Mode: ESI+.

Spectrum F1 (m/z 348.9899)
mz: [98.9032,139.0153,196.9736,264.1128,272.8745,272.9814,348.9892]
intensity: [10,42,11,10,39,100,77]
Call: Ion formula C9H18Cl3NaO4P+; adduct and structure open. This scan alone may not settle the call. RT = 18.7 min

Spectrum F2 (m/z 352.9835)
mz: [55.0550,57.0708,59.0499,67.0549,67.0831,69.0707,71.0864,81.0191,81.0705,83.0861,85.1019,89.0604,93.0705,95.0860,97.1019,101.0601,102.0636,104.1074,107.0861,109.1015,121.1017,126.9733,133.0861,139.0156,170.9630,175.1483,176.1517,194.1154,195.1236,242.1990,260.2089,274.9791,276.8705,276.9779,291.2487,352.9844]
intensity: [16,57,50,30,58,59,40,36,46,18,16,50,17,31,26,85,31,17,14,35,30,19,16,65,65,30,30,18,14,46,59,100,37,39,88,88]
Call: Low-mass fragments fit 133.0861 C6H13O3+, 121.1017 C9H13+, 109.1015 C8H13+, 107.0861 C8H11+, 104.1074 C5H14NO+, 101.0601 C5H9O2+, 97.1019 C7H13+, 95.0860 C7H11+, 93.0705 C7H9+, 89.0604 C4H9O2+, 85.1019 C6H13+, 83.0861 C6H11+, 81.0705 C6H9+, 67.0549 C5H7+. Possible markers: 133.0861 (polyethylene glycol unit), 104.1074 (choline), 89.0604 (polyethylene glycol unit). No confident formula. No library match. RT = 18.7 min

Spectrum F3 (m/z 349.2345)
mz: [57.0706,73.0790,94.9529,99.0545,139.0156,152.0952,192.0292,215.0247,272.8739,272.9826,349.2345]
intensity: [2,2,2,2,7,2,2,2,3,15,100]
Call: Ion formula probably C19H34NaO4+. Another ion of the same compound would help confirm this. RT = 18.8 min

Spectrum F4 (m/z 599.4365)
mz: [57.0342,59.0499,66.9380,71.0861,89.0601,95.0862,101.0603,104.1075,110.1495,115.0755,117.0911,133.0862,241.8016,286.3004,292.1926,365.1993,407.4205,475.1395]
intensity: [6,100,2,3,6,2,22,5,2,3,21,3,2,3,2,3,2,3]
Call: [M+H]+ of C30H62O11; a weak lead is CC(O)COC(C)COC(C)COC(C)COC(C)COCC(C)OCC(C)OCC(C)OCC(C)OCC(C)O or something close to it. RT = 18.8 min.
Ranked candidates for C30H62O11 [M+H]+: PPG (10), CC(O)COC(C)COC(C)COC(C)COC(C)COC(C)COC(C)COC(C)COC(C)COC(C)CO, p=30%; CC(O)COC(C)COC(C)COC(C)COC(C)COCC(C)OCC(C)OCC(C)OCC(C)OCC(C)O, p=13%; none of these, p=57%
Peak assignments: m/z 117.0911 C6H13O2+; m/z 101.0603 C5H9O2+; m/z 89.0601 C4H9O2+; m/z 59.0499 C3H7O+; m/z 57.0342 C3H5O+

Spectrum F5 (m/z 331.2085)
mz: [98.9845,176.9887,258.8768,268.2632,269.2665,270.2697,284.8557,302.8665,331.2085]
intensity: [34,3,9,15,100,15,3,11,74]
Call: Ion formula C15H32NaO6+; adduct and structure open. Another ion of the same compound would help confirm this. Some main peaks are unassigned, so the spectrum may be mixed. RT = 18.8 min

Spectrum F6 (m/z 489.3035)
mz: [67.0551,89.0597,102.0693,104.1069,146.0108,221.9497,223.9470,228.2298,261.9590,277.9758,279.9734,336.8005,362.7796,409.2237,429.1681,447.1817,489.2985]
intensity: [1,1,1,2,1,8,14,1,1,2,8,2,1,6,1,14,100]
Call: Low-mass fragments fit 104.1069 C5H14NO+, 89.0597 C4H9O2+. No confident formula. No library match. RT = 18.8 min

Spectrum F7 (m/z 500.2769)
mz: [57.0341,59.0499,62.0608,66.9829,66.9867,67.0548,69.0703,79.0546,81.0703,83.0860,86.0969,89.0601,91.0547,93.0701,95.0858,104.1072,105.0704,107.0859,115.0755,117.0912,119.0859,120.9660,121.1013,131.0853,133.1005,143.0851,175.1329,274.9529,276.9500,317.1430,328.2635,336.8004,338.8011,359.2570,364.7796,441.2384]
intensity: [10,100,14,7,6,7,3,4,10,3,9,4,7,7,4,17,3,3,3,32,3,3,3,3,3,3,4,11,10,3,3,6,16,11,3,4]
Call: Low-mass fragments fit 117.0912 C6H13O2+, 104.1072 C5H14NO+, 93.0701 C7H9+, 91.0547 C7H7+, 86.0969 C5H12N+, 81.0703 C6H9+, 67.0548 C5H7+, 57.0341 C3H5O+. Possible markers: 104.1072 (choline). No confident formula. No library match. RT = 18.8 min

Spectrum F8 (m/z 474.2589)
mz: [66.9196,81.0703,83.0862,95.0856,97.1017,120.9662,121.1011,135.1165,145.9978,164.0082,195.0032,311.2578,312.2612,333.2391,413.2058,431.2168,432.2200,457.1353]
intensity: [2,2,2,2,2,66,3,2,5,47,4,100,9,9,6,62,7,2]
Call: Ion formula C21H42NNaO7P+; adduct and structure open. RT = 18.8 min

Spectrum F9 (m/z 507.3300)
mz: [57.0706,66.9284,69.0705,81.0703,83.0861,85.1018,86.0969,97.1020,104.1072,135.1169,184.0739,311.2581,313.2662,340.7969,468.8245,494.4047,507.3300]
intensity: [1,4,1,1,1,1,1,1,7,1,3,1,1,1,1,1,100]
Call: Low-mass fragments fit 135.1169 C10H15+, 104.1072 C5H14NO+, 86.0969 C5H12N+, 85.1018 C6H13+, 83.0861 C6H11+, 81.0703 C6H9+, 69.0705 C5H9+. Possible markers: 104.1072 (choline). No confident formula. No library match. RT = 18.8 min

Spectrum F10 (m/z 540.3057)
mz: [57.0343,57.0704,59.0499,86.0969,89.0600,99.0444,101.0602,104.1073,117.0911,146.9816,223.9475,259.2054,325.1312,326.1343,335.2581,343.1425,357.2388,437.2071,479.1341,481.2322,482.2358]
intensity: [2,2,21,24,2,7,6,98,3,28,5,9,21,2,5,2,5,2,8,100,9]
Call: Ion C26H48NNaO7P+, likely [M+Na]+ of C26H48NO7P; structure open. RT = 18.8 min.
Peak assignments: m/z 481.2322 C23H39NaO7P+; m/z 335.2581 C21H35O3+; m/z 259.2054 C18H27O+; m/z 146.9816 C2H5NaO4P+; m/z 104.1073 C5H14NO+; m/z 101.0602 C5H9O2+; m/z 99.0444 C5H7O2+; m/z 86.0969 C5H12N+; m/z 59.0499 C3H7O+

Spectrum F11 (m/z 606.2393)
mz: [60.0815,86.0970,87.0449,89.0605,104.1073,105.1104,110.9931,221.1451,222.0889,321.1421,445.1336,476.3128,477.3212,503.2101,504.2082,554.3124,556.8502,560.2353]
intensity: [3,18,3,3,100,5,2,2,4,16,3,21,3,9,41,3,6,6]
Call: Low-mass fragments fit 104.1073 C5H14NO+, 86.0970 C5H12N+. Possible markers: 104.1073 (choline), 86.0970 (leucine or isoleucine immonium). No confident formula. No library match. RT = 18.8 min

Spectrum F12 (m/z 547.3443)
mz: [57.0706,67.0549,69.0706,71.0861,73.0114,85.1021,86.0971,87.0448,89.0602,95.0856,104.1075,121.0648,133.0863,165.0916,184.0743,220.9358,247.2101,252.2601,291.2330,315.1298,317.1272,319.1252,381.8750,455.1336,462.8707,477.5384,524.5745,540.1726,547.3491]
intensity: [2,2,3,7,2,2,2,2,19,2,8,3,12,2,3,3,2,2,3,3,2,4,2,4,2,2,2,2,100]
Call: Ion C26H52NaO10+, likely [M+Na]+ of C26H52O10; structure open. Another ion of the same compound would help confirm this. RT = 18.8 min.
Peak assignments: m/z 547.3491 C26H52NaO10+ precursor; m/z 315.1298 C11H23O10+; m/z 291.2330 C19H31O2+; m/z 184.0743 C9H12O4+•; m/z 165.0916 C10H13O2+; m/z 133.0863 C6H13O3+; m/z 121.0648 C8H9O+; m/z 95.0856 C7H11+; m/z 89.0602 C4H9O2+; m/z 87.0448 C4H7O2+; m/z 85.1021 C6H13+; m/z 71.0861 C5H11+; m/z 69.0706 C5H9+; m/z 67.0549 C5H7+; m/z 57.0706 C4H9+

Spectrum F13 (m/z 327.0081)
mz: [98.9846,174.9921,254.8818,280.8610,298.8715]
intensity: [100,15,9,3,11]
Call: Ion formula probably C9H19Cl3O4P+. RT = 18.8 min

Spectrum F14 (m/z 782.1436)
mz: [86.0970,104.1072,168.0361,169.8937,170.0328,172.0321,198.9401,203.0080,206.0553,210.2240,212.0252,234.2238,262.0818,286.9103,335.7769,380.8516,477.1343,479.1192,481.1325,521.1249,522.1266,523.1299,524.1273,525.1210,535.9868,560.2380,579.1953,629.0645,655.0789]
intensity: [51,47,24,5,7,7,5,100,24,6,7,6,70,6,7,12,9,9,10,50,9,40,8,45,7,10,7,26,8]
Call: Low-mass fragments fit 104.1072 C5H14NO+, 86.0970 C5H12N+. Possible markers: 104.1072 (choline), 86.0970 (leucine or isoleucine immonium). No confident formula. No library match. RT = 18.9 min

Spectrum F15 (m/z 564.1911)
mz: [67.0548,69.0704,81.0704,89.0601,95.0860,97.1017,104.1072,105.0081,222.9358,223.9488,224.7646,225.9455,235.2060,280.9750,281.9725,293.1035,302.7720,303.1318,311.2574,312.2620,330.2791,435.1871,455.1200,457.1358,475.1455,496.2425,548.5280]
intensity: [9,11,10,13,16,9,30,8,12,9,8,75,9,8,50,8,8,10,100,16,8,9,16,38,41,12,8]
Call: Low-mass fragments fit 104.1072 C5H14NO+, 97.1017 C7H13+, 95.0860 C7H11+, 89.0601 C4H9O2+, 81.0704 C6H9+, 69.0704 C5H9+, 67.0548 C5H7+. Possible markers: 104.1072 (choline). No confident formula. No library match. RT = 18.9 min

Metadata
Organism or sample type: Bathymodiolus puteoserpentis
Mass spectrometer: Q Exactive
Preparation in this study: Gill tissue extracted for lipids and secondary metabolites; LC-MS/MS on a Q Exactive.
This injection: material: gill tissue
Project: Bathymodiolus comp
Tags: metabolomics
MassIVE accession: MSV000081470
